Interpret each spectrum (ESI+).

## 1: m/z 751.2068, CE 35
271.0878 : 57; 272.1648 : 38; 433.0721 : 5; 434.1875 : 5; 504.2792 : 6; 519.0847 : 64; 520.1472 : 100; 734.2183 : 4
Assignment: Tentative formulas, best first: C28H40N4O18P+ (score 0.16, explains 91%). RT = 52.0 min

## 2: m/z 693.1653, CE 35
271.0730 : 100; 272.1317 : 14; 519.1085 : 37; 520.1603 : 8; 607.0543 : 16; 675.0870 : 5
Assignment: No confident match or formula. RT = 52.0 min

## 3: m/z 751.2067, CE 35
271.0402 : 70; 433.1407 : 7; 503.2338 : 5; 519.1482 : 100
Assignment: Tentative formulas, best first: C28H40N4O18P+ (score 0.09, explains 85%). RT = 52.3 min

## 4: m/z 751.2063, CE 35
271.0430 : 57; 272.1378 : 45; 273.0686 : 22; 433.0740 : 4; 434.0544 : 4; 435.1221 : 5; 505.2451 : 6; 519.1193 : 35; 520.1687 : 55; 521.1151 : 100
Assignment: Tentative formulas, best first: C28H40N4O18P+ (score 0.11, explains 91%). RT = 52.1 min

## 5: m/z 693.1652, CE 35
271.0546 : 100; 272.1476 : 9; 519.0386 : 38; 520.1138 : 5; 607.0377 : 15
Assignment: Tentative formulas, best first: C30H30N4NaO14+ (score 0.10, explains 77%). RT = 52.1 min

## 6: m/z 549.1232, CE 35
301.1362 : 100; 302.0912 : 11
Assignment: Best ion formula, uncertain: C25H25O14+. A better scan would help confirm this. Much of the strong signal is not assigned to this ion. RT = 52.1 min

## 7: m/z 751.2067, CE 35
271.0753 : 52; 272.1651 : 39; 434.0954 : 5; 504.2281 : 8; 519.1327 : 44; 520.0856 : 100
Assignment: Tentative formulas, best first: C28H40N4O18P+ (score 0.19, explains 93%). RT = 52.3 min

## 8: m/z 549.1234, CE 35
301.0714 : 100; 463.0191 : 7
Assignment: Ion formula C25H25O14+; adduct and structure open. A better scan would help confirm this. RT = 52.5 min.
Possible structures (probability): 0.15 Peonidin 3-(6''-malonyl-glucoside), COc1cc(-c2[o+]c3cc(O)cc(O)c3cc2OC2OC(COC(=O)CC(=O)O)C(O)C(O)C2O)ccc1O as [M]+; 0.07 Chrysoeriol 7-O-(6''-malonyl-glucoside), COc1cc(-c2cc(=O)c3c(O)cc(OC4OC(COC(=O)CC(=O)O)C(O)C(O)C4O)cc3o2)ccc1O as [M+H]+; 0.06 COc1c(OC2OC(COC(=O)CC(=O)O)C(O)C(O)C2O)cc2occ(-c3ccc(O)cc3)c(=O)c2c1O as [M+H]+; 0.06 COc1c(OC2OC(COC(=O)CC(=O)O)C(O)C(O)C2O)cc2oc(-c3ccc(O)cc3)cc(=O)c2c1O as [M+H]+; 0.66 other
Fragment ions: 301.0714 = C16H13O6+

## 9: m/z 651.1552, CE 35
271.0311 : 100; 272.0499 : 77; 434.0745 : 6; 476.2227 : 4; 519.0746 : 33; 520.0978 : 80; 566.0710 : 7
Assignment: Tentative formulas, best first: C21H37N2O17P2+ (score 0.09, explains 89%). RT = 52.3 min

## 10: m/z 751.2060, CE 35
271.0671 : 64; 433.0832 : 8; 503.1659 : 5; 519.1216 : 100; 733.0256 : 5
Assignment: Tentative formulas, best first: C32H40NaO19+ (score 0.84, explains 81%). Top candidate: [M+Na]+ of C32H40O19. Under C32H40NaO19+: main product ions: 519.1216 C17H27O18+, 503.1659 C27H28NaO8+, 433.0832 C13H21O16+, 271.0671 C8H15O10+. RT = 51.9 min

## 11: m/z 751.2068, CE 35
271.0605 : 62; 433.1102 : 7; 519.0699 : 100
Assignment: Tentative formulas, best first: C28H40N4O18P+ (score 0.11, explains 95%). RT = 51.9 min

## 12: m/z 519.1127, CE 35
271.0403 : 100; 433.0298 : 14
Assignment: Best ion formula, uncertain: C24H23O13+. A better scan would help confirm this. RT = 51.9 min

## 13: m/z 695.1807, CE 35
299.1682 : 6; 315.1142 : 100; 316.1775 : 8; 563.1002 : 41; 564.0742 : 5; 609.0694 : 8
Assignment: Tentative formulas, best first: C25H36N4O17P+ (score 0.13, explains 92%). RT = 52.3 min

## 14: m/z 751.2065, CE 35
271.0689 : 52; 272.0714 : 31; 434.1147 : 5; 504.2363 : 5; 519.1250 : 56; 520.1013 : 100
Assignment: Tentative formulas, best first: C28H40N4O18P+ (score 0.18, explains 93%). RT = 52.0 min

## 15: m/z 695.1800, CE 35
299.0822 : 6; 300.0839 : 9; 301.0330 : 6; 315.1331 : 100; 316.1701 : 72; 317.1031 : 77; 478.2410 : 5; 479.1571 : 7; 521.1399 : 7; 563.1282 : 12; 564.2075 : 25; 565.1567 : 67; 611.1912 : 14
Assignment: Tentative formulas, best first: C25H36N4O17P+ (score 0.09, explains 87%). RT = 52.4 min

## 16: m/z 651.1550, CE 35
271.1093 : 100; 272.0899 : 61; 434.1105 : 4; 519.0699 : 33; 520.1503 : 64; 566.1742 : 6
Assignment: Tentative formulas, best first: C37H26F3N2O4S+ (score 0.23, explains 97%). RT = 52.2 min

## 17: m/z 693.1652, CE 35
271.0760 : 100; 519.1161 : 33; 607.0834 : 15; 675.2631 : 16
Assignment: Tentative formulas, best first: C42H27F2N2O4S+ (score 0.25, explains 75%). RT = 51.9 min

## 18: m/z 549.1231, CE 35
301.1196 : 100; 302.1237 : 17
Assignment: Best ion formula, uncertain: C25H25O14+. A better scan would help confirm this. RT = 52.1 min

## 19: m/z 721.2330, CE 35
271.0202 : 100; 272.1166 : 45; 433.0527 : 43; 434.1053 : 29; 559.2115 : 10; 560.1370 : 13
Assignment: Tentative formulas, best first: C28H42N4O16P+ (score 0.08, explains 93%). RT = 52.3 min

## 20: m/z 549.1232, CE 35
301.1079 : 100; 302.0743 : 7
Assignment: Best ion formula, uncertain: C25H25O14+. A better scan would help confirm this. RT = 52.1 min.
Possible structures (probability): 0.11 Peonidin 3-(6''-malonyl-glucoside), COc1cc(-c2[o+]c3cc(O)cc(O)c3cc2OC2OC(COC(=O)CC(=O)O)C(O)C(O)C2O)ccc1O as [M]+; 0.04 Chrysoeriol 7-O-(6''-malonyl-glucoside), COc1cc(-c2cc(=O)c3c(O)cc(OC4OC(COC(=O)CC(=O)O)C(O)C(O)C4O)cc3o2)ccc1O as [M+H]+; 0.03 COc1c(OC2OC(COC(=O)CC(=O)O)C(O)C(O)C2O)cc2oc(-c3ccc(O)cc3)cc(=O)c2c1O as [M+H]+; 0.03 COc1c(OC2OC(COC(=O)CC(=O)O)C(O)C(O)C2O)cc2occ(-c3ccc(O)cc3)c(=O)c2c1O as [M+H]+; 0.03 Luteolin 4'-methyl ether 7-(6''-malonylglucoside), COc1ccc(-c2cc(=O)c3c(O)cc(OC4OC(COC(=O)CC(=O)O)C(O)C(O)C4O)cc3o2)cc1O as [M+H]+; 0.76 other
Fragment ions: 301.1079 = C17H17O5+

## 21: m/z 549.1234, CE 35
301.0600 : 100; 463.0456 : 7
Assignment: Ion formula C25H25O14+; adduct and structure open. A better scan would help confirm this. Much of the strong signal is not assigned to this ion. RT = 52.5 min

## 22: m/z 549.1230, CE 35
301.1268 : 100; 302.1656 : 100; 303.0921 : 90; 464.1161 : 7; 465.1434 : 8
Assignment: Unknown. RT = 51.9 min

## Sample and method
Listed for the study as a whole: Petroselinum crispum, blank sample
Acquired on: LTQ-FT (Thermo Fisher Scientific)
Sample: treatment: greenhouse grown; cultivar: Paramount; tissue: shoot; organism: Petroselinum crispum
Dataset: LC-MS analysis of parsley
